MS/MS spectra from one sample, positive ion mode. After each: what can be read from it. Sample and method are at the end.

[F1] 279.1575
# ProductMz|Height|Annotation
149.0228|100|C8H5O3+ (C8H18O lost)
261.1870|16|
Assignment: Likely formula C16H22O4 ([M+H]+, ion C16H23O4+). A better scan would help confirm this. RT 10 s.
Candidates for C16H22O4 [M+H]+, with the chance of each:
Dibutyl phthalate, CCCCOC(=O)c1ccccc1C(=O)OCCCC, p=0.30
Diisobutyl phthalate, CC(C)COC(=O)c1ccccc1C(=O)OCC(C)C, p=0.06
MEHP, CCCCC(CC)COC(=O)c1ccccc1C(=O)O, p=0.04
other, p=0.60

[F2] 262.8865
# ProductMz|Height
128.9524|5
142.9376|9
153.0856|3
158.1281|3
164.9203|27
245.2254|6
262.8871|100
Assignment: Likely inorganic or metal-containing ion. A better scan would help confirm this. RT 22 s.

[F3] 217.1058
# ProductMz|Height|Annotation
111.0435|9|C6H7O2+ (C4H10O3 lost)
129.9580|1|
155.0698|34|C8H11O3+ (C2H6O2 lost)
173.0803|27|C8H13O4+ (C2H4O lost)
175.9845|2|
199.0960|4|C10H15O4+ (H2O lost)
209.1156|1|
217.1062|100|precursor
Assignment: Ion formula probably C10H17O5+. The call may need more than this one scan. RT 32 s.
Candidates, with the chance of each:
bis(2-hydroxyethyl) hexanedioate, O=C(CCCCC(=O)OCCO)OCCO as [M+H-H2O]+, p=0.09
Lactone G (AA-DEG), O=C1CCCCC(=O)OCCOCCO1 as [M+H]+, p=0.09
6-[2-(2-hydroxyethoxy)ethoxy]-6-oxohexanoic acid, O=C(O)CCCCC(=O)OCCOCCO as [M+H-H2O]+, p=0.06
other, p=0.76

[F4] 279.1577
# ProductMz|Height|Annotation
132.1726|14|
149.0229|100|C8H5O3+ (C8H18O lost)
151.9988|14|
165.0470|15|
187.1304|12|
224.8942|15|
233.7889|14|
252.9313|13|
Assignment: Likely formula C16H22O4 ([M+H]+, ion C16H23O4+). Class: Benzene and substituted derivatives. RT 71 s.
Candidates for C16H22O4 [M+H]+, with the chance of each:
Octyl hydrogen phthalate, CCCCCCCCOC(=O)c1ccccc1C(=O)O, p=0.15
Dibutyl phthalate, CCCCOC(=O)c1ccccc1C(=O)OCCCC, p=0.05
Diisobutyl phthalate, CC(C)COC(=O)c1ccccc1C(=O)OCC(C)C, p=0.04
other, p=0.76

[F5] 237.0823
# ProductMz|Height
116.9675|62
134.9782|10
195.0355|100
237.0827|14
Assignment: Likely calcium adduct ion: CaC8H21O3S+. RT 89 s.

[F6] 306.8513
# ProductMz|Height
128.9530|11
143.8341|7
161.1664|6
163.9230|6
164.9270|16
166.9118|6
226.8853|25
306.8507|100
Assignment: Likely inorganic or metal-containing ion. RT 92 s.

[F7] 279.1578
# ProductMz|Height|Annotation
149.0230|100|C8H5O3+ (C8H18O lost)
190.1325|13|
235.8512|13|
252.9254|18|
Assignment: Likely formula C16H22O4 ([M+H]+, ion C16H23O4+). Class: Benzene and substituted derivatives. RT 132 s.
Candidates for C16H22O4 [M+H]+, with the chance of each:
Dibutyl phthalate, CCCCOC(=O)c1ccccc1C(=O)OCCCC, p=0.27
Diisobutyl phthalate, CC(C)COC(=O)c1ccccc1C(=O)OCC(C)C, p=0.06
Octyl hydrogen phthalate, CCCCCCCCOC(=O)c1ccccc1C(=O)O, p=0.05
other, p=0.62

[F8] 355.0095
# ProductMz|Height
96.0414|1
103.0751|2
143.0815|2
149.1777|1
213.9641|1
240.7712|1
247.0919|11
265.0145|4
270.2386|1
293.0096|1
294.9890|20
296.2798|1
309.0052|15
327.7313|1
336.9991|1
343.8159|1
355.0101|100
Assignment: Precursor loses CH2O2 to 309.0052, C2H4O2 to 294.9890. Low-mass fragments fit 143.0815 C6H11N2O2+, 103.0751 C5H11O2+. RT 154 s.

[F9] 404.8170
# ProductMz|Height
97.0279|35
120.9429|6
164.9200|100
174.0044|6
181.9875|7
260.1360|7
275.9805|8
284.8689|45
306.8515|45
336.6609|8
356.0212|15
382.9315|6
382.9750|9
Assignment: Likely inorganic or metal-containing ion. RT 155 s.

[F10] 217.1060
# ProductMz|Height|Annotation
101.0595|2|C5H9O2+ (C5H8O3 lost)
111.0435|13|C6H7O2+ (C4H10O3 lost)
127.1440|2|
151.9140|2|
155.0699|50|C8H11O3+ (C2H6O2 lost)
173.0801|30|C8H13O4+ (C2H4O lost)
175.9847|4|
189.0888|3|
199.0957|5|C10H15O4+ (H2O lost)
201.2031|2|
217.1063|100|precursor
Assignment: Ion formula probably C10H17O5+. The call may need more than this one scan. RT 156 s.
Candidates, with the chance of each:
bis(2-hydroxyethyl) hexanedioate, O=C(CCCCC(=O)OCCO)OCCO as [M+H-H2O]+, p=0.09
Lactone G (AA-DEG), O=C1CCCCC(=O)OCCOCCO1 as [M+H]+, p=0.09
6-[2-(2-hydroxyethoxy)ethoxy]-6-oxohexanoic acid, O=C(O)CCCCC(=O)OCCOCCO as [M+H-H2O]+, p=0.06
other, p=0.76

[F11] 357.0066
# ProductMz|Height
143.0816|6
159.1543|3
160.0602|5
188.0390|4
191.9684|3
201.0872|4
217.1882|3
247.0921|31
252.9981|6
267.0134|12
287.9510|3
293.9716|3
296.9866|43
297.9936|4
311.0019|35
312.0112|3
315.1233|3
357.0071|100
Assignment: Precursor loses CH2O2 to 311.0019, C2H4O2 to 296.9866. RT 158 s.

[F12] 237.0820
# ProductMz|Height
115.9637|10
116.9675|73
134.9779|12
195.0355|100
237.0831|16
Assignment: Likely calcium adduct ion: CaC8H21O3S+. RT 159 s.

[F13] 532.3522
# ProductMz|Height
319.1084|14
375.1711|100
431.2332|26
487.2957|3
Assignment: Formula candidates: C31H51NO4P+, score 0.22. RT 171 s.

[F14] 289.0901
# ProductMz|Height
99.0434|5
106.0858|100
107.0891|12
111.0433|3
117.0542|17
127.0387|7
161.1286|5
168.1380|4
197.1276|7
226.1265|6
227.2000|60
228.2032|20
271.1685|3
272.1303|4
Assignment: Low-mass fragments fit 127.0387 C6H7O3+, 117.0542 C5H9O3+, 106.0858 C4H12NO2+. RT 176 s.

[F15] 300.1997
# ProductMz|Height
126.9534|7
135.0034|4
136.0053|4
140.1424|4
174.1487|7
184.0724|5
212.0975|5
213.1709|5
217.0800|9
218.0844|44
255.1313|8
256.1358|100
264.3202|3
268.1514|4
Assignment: Composition C12H30NO7+; not identified further. A better scan would help confirm this. RT 195 s.

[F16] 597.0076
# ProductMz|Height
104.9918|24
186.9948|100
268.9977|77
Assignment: Likely salt cluster ion: C14H21O14Na8+. RT 199 s.

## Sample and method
Source: Homo sapiens
Mass spectrometer: LTQ Orbitrap Velos
Preparation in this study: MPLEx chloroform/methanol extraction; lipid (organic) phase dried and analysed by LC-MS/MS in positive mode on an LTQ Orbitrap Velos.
Time: 24 hours
Treatment: mock infection
Method: lipidomics, positive mode
Material: Calu-3 2B4 cells
Dataset: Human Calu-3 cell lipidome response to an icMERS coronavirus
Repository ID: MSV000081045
